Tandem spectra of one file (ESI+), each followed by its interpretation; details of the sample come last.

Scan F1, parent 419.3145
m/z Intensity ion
57.070 802 C4H9+
65.038 527 C5H5+
71.085 746 C5H11+
86.105 199
93.032 313
94.035 78
119.086 58 C9H11+
121.028 546 C7H5O2+
132.081 209
136.030 115
145.063 72
149.023 999 C8H5O3+
150.026 114
155.084 95
164.143 32
196.107 265
208.109 56
211.136 138
220.104 91
224.141 68
231.106 81
264.173 204
271.107 87
272.987 70
283.133 39
294.221 82
348.170 261
406.249 29
Ion C26H43O4+, likely [M+H]+ of C26H42O4; structure open. Class: Benzene and substituted derivatives. This scan alone may not settle the call. It comes off at 1217 s.

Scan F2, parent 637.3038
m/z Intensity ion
57.068 452
73.046 712
83.048 232
89.058 197
140.141 203
163.016 937
163.130 250
243.177 225
283.257 464 C12H32N6Na+
297.125 95
311.290 376
316.163 465
326.283 549
337.020 999
393.085 245
394.087 573
407.259 214
429.246 257
469.112 466 C11H22N6NaO13+
495.404 218
525.179 332
526.180 310
527.185 546
569.657 65
581.239 620 C19H38N6NaO13+ (loss of C4H8)
582.236 445
583.248 181
603.101 98
Tentative composition C23H46N6NaO13+. This scan alone may not settle the call. It comes off at 1211 s.

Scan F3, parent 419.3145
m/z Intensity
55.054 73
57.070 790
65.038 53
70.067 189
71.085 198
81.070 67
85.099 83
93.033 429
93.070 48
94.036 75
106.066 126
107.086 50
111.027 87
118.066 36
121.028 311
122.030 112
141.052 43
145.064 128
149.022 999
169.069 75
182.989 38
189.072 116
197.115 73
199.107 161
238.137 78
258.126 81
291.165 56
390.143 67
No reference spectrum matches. No confident formula. Low-mass fragments fit 107.086 C8H11+, 106.066 C7H8N+, 81.070 C6H9+, 71.085 C5H11+, 65.038 C5H5+, 57.070 C4H9+, 55.054 C4H7+. It comes off at 1214 s.

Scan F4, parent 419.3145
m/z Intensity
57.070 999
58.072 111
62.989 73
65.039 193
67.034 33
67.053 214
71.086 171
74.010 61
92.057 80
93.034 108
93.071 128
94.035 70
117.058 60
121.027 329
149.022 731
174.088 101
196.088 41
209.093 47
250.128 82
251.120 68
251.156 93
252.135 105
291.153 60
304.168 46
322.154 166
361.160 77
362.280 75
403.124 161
Ion C26H43O4+, likely [M+H]+ of C26H42O4; structure open. It comes off at 1212 s.

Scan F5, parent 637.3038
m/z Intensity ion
55.054 403 C4H7+
57.071 296
64.976 112
69.067 209
83.048 999
102.091 248 C5H12NO+
102.127 199 C6H16N+
106.080 311
107.085 96
133.103 130
141.068 169
146.057 335 C7H9NNaO+
147.118 493
159.116 434 C12H15+
163.015 689
165.070 168 C13H9+
185.134 146
186.123 340 C8H16N3O2+
188.104 134 C10H15NNaO+
239.044 119
254.978 162
283.262 207 C18H35O2+
286.234 159
295.107 86
311.296 143
337.027 513
346.175 339
583.250 143
[M+Na]+ of C23H46N6O13; a weak lead is Neomycin, NCC1OC(OC2C(CO)OC(OC3C(O)C(N)CC(N)C3OC3OC(CN)C(O)C(O)C3N)C2O)C(N)C(O)C1O or something close to it. This scan alone may not settle the call. It comes off at 1212 s.
Ranked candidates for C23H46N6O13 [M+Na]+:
  Neomycin, NCC1OC(OC2C(CO)OC(OC3C(O)C(N)CC(N)C3OC3OC(CN)C(O)C(O)C3N)C2O)C(N)C(O)C1O 0.56
  none of these 0.44

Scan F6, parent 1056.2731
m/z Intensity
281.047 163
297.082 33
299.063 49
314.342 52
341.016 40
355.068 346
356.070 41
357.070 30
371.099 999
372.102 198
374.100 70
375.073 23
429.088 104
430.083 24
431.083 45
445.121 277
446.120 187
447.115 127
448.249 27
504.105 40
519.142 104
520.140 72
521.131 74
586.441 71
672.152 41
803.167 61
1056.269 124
Likely siloxane background ion. This scan alone may not settle the call. It comes off at 1210 s.

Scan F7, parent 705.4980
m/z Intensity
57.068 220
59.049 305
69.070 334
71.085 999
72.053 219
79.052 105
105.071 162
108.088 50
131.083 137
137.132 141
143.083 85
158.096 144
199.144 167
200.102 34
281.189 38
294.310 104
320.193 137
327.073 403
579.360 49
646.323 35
Tentative composition C45H70O4P+. This scan alone may not settle the call. It comes off at 1216 s.

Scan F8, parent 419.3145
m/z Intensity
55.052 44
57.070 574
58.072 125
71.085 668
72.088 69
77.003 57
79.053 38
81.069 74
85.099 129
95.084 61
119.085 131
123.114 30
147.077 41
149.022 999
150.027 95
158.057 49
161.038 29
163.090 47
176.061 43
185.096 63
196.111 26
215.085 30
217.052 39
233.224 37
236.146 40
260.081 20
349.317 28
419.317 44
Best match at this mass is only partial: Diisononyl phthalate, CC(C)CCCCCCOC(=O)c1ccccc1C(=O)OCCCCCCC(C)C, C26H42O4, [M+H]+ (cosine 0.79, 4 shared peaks). Tentative formulas, best first: C26H43O4+, score 0.71. Under C26H43O4+: main product ions: 185.096 C13H13O+, 149.022 C8H5O3+, 119.085 C9H11+, 81.069 C6H9+, 71.085 C5H11+, 57.070 C4H9+. It comes off at 1214 s.

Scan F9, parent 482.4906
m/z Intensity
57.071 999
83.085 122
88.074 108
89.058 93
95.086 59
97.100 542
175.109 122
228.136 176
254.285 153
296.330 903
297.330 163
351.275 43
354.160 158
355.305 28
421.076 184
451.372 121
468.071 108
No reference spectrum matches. No confident formula. Low-mass fragments fit 95.086 C7H11+, 83.085 C6H11+, 57.071 C4H9+. It comes off at 1214 s.

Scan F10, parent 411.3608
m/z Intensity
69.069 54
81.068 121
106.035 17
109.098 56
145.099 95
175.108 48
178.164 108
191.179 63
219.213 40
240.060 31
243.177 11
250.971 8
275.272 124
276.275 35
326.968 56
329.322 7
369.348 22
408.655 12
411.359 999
Ion formula C29H47O+; adduct and structure open. This scan alone may not settle the call. It comes off at 1215 s.

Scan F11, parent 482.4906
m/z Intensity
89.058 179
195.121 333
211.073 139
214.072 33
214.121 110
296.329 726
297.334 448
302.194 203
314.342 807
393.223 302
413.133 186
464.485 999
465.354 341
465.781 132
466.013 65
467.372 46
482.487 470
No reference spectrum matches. Tentative formulas, best first: C31H64NO2+, score 0.35. It comes off at 1213 s.

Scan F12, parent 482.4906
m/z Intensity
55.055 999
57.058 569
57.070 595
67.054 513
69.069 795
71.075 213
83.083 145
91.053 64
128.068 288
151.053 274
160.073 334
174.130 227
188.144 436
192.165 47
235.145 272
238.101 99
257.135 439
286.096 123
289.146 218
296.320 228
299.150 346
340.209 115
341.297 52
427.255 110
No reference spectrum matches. Tentative formulas, best first: C31H64NO2+, score 0.23. Low-mass fragments fit 91.053 C7H7+, 69.069 C5H9+, 67.054 C5H7+, 57.070 C4H9+, 55.055 C4H7+. It comes off at 1210 s.

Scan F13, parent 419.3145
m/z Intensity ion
55.052 20
57.070 766 C4H9+
58.074 24
71.085 497 C5H11+
73.009 46
85.100 231
93.033 28
93.068 122
109.100 57 C8H13+
120.087 91
121.026 48
130.066 34
131.082 38
149.023 999 C8H5O3+
175.113 26
184.076 39
194.116 54
200.107 31
240.104 32
243.136 66
251.180 25
258.162 24
274.084 49
376.259 32
394.251 51
Ion C26H43O4+, likely [M+H]+ of C26H42O4; structure open. Class: Benzene and substituted derivatives. This scan alone may not settle the call. It comes off at 1217 s.

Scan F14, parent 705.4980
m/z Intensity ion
57.068 718
69.032 114 C4H5O+
71.086 999 C5H11+
83.085 112 C6H11+
85.100 381 C6H13+
119.084 211 C9H11+
179.104 320
197.105 111
251.041 56
282.268 247
422.307 208
453.217 386 C27H34O4P+
495.265 91 C30H40O4P+
579.355 284
580.164 76
580.368 37
601.389 127
651.528 120
687.547 54
Tentative composition C45H70O4P+. This scan alone may not settle the call. It comes off at 1216 s.
Ranked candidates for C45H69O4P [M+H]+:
  tris(2-nonylphenyl) phosphate, CCCCCCCCCc1ccccc1OP(=O)(Oc1ccccc1CCCCCCCCC)Oc1ccccc1CCCCCCCCC 0.11
  tris(4-nonylphenyl) phosphate, CCCCCCCCCc1ccc(OP(=O)(Oc2ccc(CCCCCCCCC)cc2)Oc2ccc(CCCCCCCCC)cc2)cc1 0.04
  (3-nonylphenyl) bis(4-nonylphenyl) phosphate, CCCCCCCCCc1ccc(OP(=O)(Oc2ccc(CCCCCCCCC)cc2)Oc2cccc(CCCCCCCCC)c2)cc1 0.03
  none of these 0.82

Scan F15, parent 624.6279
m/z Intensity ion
57.068 36
58.074 50
70.064 32
85.100 59 C6H13+
88.076 56 C4H10NO+
97.099 36
102.090 71
108.089 50
223.060 29
296.329 28
311.294 999 C20H39O2+
312.295 211
313.302 41
340.356 992 C22H46NO+
341.360 289
342.362 51
358.367 32
624.625 189 precursor
Likely 2-[2-hydroxyethyl(octadecyl)amino]ethyl octadecanoate, CCCCCCCCCCCCCCCCCCN(CCO)CCOC(=O)CCCCCCCCCCCCCCCCC or a close isomer (C40H81NO3, [M+H]+). Class: Fatty Acyls. It comes off at 1213 s.
Ranked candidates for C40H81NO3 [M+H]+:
  2-[2-hydroxyethyl(octadecyl)amino]ethyl octadecanoate, CCCCCCCCCCCCCCCCCCN(CCO)CCOC(=O)CCCCCCCCCCCCCCCCC 0.70
  none of these 0.30

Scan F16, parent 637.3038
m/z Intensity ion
57.069 400
67.052 696
77.039 248 C6H5+
147.064 383
151.012 193 C4H4N2NaO3+
161.044 21
165.090 475 C10H13O2+
177.162 356
189.070 212
213.106 385
227.043 630
231.112 999
283.261 206
296.113 78
311.288 46 C14H36N6Na+
313.219 281
324.326 566
325.313 125
337.024 555
353.192 463
359.170 541 C17H27O8+
470.121 287
525.179 886
526.180 132
567.392 253
581.237 437 C19H38N6NaO13+ (loss of C4H8)
Tentative composition C23H46N6NaO13+. This scan alone may not settle the call. It comes off at 1212 s.

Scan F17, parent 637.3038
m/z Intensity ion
163.129 282
281.055 428
311.290 783
348.189 352
354.323 47 C19H40N5O+
424.262 218 C18H38N3O8+
454.266 248
508.295 204
525.174 265 C15H30N6NaO13+
575.427 174
577.320 386
581.239 999 C19H38N6NaO13+ (loss of C4H8)
581.855 113
582.244 170
601.345 198
601.456 221
602.341 438
603.514 85
620.355 247
621.495 185
621.625 404
637.302 946 precursor
Tentative composition C23H46N6NaO13+. Class: Organooxygen compounds. This scan alone may not settle the call. It comes off at 1212 s.

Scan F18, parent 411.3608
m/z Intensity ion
55.054 999 C4H7+
57.069 791 C4H9+
58.072 259
67.054 151 C5H7+
69.069 377 C5H9+
81.069 562 C6H9+
83.048 142
91.054 752 C7H7+
93.069 195 C7H9+
95.029 131
95.084 833 C7H11+
97.065 302 C6H9O+
109.098 98
118.077 92
129.066 281
131.083 273
132.090 444
163.110 161
174.126 206
211.134 146
213.127 125 C15H17O+
227.159 139
273.133 127
276.154 159
298.132 264
342.222 211
357.234 248
396.268 116
Tentative composition C29H47O+. Class: Steroids and steroid derivatives. It comes off at 1216 s.

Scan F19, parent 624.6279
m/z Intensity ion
55.054 40 C4H7+
57.070 999 C4H9+
58.075 33
67.055 64 C5H7+
70.065 506 C4H8N+
71.050 42 C4H7O+
71.068 46
71.086 302 C5H11+
73.027 55
81.069 94 C6H9+
83.085 40 C6H11+
85.064 35
85.102 52 C6H13+
87.024 40
88.075 665 C4H10NO+
89.077 70
95.084 104
102.091 444 C5H12NO+
106.086 103 C4H12NO2+
109.098 66
130.078 40
176.015 41
311.293 617 C20H39O2+
312.295 143
340.355 727 C22H46NO+
341.355 34
342.364 42
358.366 66 C22H48NO2+
Ion C40H82NO3+, likely [M+H]+ of C40H81NO3; structure open. Class: Fatty Acyls. It comes off at 1213 s.
Ranked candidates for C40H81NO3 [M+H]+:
  2-[2-hydroxyethyl(octadecyl)amino]ethyl octadecanoate, CCCCCCCCCCCCCCCCCCN(CCO)CCOC(=O)CCCCCCCCCCCCCCCCC 0.48
  none of these 0.52

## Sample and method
Listed for the study as a whole: Tolypocladium inflatum, Tolypocladium geodes, Tolypocladium cylindrosporum, Tolypocladium tundrense
Instrument: 6545 Q-TOF LC/MS
Preparation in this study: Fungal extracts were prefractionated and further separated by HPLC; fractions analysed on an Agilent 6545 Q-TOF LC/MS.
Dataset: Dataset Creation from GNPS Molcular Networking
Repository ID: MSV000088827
